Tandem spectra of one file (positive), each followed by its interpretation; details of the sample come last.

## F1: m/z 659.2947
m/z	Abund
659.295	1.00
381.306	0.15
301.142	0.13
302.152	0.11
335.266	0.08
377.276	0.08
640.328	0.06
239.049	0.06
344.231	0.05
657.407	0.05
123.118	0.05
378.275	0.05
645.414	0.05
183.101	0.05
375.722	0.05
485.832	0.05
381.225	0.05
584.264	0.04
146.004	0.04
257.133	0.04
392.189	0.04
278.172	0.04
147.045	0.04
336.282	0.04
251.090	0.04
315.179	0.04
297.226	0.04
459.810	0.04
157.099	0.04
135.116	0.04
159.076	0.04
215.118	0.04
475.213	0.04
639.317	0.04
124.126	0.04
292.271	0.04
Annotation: Neutral losses: C2H5NO2 to 584.264. Small ions: 123.118 C9H15+. Formula: undetermined. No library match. Observed at 12.3 min.

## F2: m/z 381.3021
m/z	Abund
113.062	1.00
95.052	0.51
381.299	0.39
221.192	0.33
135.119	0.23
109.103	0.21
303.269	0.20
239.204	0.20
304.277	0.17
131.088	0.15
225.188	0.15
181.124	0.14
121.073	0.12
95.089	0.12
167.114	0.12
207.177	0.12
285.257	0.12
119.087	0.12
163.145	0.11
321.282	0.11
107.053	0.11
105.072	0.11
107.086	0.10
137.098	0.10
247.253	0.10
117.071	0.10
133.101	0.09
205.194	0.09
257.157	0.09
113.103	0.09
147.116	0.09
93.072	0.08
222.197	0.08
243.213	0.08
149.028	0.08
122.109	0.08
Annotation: Neutral losses: C2H4O2 to 321.282. Formula: undetermined. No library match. Observed at 12.3 min.

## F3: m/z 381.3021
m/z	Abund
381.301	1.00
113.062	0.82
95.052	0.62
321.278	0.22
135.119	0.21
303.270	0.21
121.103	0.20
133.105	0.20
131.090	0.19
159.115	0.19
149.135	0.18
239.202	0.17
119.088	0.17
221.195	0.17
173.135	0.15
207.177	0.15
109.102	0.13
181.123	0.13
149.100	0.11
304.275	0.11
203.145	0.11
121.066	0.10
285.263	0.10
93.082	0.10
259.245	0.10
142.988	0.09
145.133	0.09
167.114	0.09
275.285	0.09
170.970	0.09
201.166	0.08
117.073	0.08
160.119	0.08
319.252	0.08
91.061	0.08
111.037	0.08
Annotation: Neutral losses: C2H4O2 to 321.278. Small ions: 121.103 C9H13+, 109.102 C8H13+. Formula: undetermined. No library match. Observed at 12.4 min.

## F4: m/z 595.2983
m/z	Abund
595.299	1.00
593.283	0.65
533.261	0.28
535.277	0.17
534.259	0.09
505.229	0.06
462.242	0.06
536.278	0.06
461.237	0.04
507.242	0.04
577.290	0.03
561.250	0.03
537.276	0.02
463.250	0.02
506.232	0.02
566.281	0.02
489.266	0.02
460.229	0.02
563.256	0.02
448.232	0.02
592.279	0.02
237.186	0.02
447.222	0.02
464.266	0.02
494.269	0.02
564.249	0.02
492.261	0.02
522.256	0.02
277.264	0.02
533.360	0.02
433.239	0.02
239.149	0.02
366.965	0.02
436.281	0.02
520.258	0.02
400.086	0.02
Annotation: Neutral losses: C2H4O2 to 535.277. Ranked ion formulas (unconfirmed): C28H43N4O10+ 0.15. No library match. Observed at 12.3 min.

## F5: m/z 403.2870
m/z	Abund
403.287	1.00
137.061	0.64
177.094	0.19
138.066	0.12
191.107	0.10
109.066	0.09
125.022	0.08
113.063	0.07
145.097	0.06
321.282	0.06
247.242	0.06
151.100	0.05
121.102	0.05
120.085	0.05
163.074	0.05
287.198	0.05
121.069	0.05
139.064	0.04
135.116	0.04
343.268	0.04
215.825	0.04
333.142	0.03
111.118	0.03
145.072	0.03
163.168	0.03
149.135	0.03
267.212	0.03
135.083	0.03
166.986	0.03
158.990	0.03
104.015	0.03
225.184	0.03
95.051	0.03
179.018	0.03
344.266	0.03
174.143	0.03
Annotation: Small ions: 121.102 C9H13+, 111.118 C8H15+. Formula: undetermined. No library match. Observed at 12.4 min.

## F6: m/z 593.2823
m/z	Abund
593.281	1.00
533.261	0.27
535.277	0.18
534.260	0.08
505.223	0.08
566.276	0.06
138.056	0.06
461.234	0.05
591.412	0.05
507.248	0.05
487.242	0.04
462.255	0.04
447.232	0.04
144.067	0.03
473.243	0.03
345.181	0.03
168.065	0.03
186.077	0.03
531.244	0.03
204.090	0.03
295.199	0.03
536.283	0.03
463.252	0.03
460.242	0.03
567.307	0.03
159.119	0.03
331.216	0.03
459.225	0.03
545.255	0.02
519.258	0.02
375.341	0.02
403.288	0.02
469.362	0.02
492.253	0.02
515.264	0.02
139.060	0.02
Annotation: Neutral losses: HCN to 566.276, C2H4O2 to 533.261. Formula: undetermined. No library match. Observed at 12.4 min.

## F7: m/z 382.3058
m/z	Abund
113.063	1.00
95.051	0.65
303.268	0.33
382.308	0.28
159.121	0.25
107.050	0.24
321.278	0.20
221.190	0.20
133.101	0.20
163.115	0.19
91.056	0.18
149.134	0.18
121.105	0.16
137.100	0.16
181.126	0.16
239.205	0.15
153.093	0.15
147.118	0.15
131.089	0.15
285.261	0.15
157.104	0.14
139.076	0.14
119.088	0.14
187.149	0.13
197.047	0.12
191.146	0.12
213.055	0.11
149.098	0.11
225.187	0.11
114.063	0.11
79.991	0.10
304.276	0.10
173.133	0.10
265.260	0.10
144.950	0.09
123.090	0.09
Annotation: Small ions: 149.134 C11H17+. Formula: undetermined. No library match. Observed at 12.3 min.

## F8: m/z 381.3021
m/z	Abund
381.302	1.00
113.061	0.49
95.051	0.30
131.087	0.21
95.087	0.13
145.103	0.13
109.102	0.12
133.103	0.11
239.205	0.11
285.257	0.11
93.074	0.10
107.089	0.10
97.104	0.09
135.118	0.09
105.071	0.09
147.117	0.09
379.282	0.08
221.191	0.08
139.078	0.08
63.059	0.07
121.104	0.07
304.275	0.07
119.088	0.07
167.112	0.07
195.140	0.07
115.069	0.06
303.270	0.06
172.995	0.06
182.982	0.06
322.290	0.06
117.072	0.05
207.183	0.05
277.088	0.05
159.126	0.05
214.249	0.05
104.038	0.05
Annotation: Small ions: 135.118 C10H15+, 113.061 C6H9O2+, 109.102 C8H13+, 95.087 C7H11+. Formula: undetermined. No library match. Observed at 12.4 min.

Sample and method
Species: Homo sapiens
MS platform: maXis
Study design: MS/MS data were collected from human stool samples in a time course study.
Material: stool
Method: maXis instrument, MS/MS
Project: Human Stool Study from Human Stool
Accession: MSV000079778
